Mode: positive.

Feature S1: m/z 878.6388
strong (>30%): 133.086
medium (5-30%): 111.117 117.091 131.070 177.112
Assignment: Low-mass fragments fit 117.091 C6H13O2+, 111.117 C8H15+. RT 355 s.

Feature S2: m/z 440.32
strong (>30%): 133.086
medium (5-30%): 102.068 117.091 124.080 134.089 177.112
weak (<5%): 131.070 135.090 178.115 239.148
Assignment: Unknown. RT 360 s.

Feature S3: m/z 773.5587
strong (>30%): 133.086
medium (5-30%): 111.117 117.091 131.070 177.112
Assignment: Low-mass fragments fit 117.091 C6H13O2+, 111.117 C8H15+. RT 360 s.

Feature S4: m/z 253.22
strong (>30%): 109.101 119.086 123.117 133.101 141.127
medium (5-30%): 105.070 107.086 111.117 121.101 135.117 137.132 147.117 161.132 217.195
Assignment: Unassigned. RT 362 s.

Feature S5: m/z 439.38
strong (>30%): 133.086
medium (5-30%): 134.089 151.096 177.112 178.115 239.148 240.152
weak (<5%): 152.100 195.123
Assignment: Ion C23H52NO6+, likely [M+NH4]+ of C23H48O6; structure open. The selected precursor is its M+1 isotope peak. RT 364 s.

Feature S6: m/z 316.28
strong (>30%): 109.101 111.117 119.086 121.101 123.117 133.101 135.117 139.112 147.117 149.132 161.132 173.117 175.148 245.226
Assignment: Low-mass fragments fit 111.117 C8H15+, 109.101 C8H13+. RT 368 s.

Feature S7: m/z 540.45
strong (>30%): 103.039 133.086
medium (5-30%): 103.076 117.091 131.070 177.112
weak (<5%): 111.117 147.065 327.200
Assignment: Low-mass fragments fit 117.091 C6H13O2+, 103.076 C5H11O2+, 103.039 C4H7O3+. RT 368 s.

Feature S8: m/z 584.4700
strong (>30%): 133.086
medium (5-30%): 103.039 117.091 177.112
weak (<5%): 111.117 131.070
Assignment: Low-mass fragments fit 117.091 C6H13O2+, 103.039 C4H7O3+. RT 369 s.

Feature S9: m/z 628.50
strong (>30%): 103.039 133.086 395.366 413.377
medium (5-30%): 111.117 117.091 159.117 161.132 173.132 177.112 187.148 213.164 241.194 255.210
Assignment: Low-mass fragments fit 173.132 C13H17+, 161.132 C12H17+, 159.117 C12H15+, 117.091 C6H13O2+, 111.117 C8H15+, 103.039 C4H7O3+. RT 370 s.

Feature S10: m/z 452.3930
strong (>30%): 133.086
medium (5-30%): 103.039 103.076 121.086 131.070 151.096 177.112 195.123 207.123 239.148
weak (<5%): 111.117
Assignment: Low-mass fragments fit 103.076 C5H11O2+, 103.039 C4H7O3+. RT 371 s.

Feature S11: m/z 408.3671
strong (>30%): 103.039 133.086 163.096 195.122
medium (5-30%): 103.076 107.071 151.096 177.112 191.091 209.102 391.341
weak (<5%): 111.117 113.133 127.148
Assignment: Low-mass fragments fit 107.071 C4H11O3+, 103.076 C5H11O2+, 103.039 C4H7O3+. RT 371 s.

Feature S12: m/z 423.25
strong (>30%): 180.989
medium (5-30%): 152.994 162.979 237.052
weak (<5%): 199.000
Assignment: Not annotated. RT 371 s.

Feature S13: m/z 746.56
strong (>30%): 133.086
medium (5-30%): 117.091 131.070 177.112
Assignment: Low-mass fragments fit 131.070 C6H11O3+, 117.091 C6H13O2+. RT 371 s.

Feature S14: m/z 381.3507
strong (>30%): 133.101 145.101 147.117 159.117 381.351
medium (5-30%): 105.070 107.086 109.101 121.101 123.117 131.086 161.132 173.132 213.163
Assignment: Low-mass fragments fit 173.132 C13H17+, 161.132 C12H17+, 159.117 C12H15+, 147.117 C11H15+, 145.101 C11H13+, 133.101 C10H13+, 131.086 C10H11+, 123.117 C9H15+, 109.101 C8H13+, 107.086 C8H11+, 105.070 C8H9+. RT 371 s.

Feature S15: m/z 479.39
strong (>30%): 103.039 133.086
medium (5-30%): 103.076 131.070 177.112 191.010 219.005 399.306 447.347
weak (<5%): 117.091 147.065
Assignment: Low-mass fragments fit 131.070 C6H11O3+, 103.076 C5H11O2+, 103.039 C4H7O3+. RT 372 s.

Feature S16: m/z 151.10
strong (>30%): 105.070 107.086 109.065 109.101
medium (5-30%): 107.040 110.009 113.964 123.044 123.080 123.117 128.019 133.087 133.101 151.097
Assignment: Low-mass fragments fit 109.101 C8H13+, 109.065 C7H9O+, 107.086 C8H11+, 105.070 C8H9+. RT 372 s.

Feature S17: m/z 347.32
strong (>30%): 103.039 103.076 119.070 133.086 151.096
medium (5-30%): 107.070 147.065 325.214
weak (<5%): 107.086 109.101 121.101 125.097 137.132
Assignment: Low-mass fragments fit 133.086 C6H13O3+, 119.070 C5H11O3+, 107.070 C4H11O3+, 103.076 C5H11O2+, 103.039 C4H7O3+. RT 372 s.

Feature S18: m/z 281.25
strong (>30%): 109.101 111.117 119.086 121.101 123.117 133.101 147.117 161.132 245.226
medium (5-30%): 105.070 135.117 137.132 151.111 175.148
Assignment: No annotation. RT 372 s.

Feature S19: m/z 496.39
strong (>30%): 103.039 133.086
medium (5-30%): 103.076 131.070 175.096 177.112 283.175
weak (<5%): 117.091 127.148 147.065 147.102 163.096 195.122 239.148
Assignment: Low-mass fragments fit 103.076 C5H11O2+, 103.039 C4H7O3+. RT 373 s.

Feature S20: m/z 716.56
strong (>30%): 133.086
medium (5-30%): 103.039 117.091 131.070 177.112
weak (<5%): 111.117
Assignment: Low-mass fragments fit 131.070 C6H11O3+, 103.039 C4H7O3+. RT 374 s.

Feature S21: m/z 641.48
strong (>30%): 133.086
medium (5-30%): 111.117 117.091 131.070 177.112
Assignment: Low-mass fragments fit 131.070 C6H11O3+, 117.091 C6H13O2+, 111.117 C8H15+. RT 374 s.

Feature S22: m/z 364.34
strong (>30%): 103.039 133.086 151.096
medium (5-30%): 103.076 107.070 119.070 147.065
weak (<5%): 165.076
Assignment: Low-mass fragments fit 119.070 C5H11O3+, 107.070 C4H11O3+, 103.076 C5H11O2+, 103.039 C4H7O3+. RT 374 s.

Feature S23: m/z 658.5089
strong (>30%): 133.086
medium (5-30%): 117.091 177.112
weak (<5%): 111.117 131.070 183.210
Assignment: Low-mass fragments fit 117.091 C6H13O2+. RT 375 s.

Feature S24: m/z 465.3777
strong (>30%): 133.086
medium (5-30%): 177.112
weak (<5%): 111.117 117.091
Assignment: Unassigned. RT 377 s.

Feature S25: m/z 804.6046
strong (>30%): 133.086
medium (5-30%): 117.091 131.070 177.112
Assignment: Low-mass fragments fit 131.070 C6H11O3+, 117.091 C6H13O2+. RT 377 s.

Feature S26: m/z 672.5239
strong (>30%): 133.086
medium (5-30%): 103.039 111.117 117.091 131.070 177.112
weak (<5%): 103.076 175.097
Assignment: Low-mass fragments fit 117.091 C6H13O2+, 111.117 C8H15+, 103.039 C4H7O3+. RT 378 s.

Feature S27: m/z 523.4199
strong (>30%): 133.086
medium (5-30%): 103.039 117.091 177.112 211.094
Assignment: Low-mass fragments fit 103.039 C4H7O3+. RT 378 s.

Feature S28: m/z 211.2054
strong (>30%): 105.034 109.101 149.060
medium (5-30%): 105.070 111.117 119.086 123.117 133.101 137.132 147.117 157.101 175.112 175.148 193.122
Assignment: Low-mass fragments fit 137.132 C10H17+, 123.117 C9H15+, 111.117 C8H15+, 109.101 C8H13+. RT 379 s.

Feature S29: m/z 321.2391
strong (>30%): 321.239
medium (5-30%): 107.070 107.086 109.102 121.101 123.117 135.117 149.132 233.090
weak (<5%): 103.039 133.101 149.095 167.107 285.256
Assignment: Low-mass fragments fit 123.117 C9H15+, 109.102 C8H13+, 107.086 C8H11+, 107.070 C4H11O3+, 103.039 C4H7O3+. RT 379 s.

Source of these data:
The study covers: Homo sapiens, Felis catus
Acquired on: qExactive
Method: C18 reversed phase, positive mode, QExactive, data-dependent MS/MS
Extract: 70% methanol swab extract
Study: Fermentation Festival Samples GNPS
Accession: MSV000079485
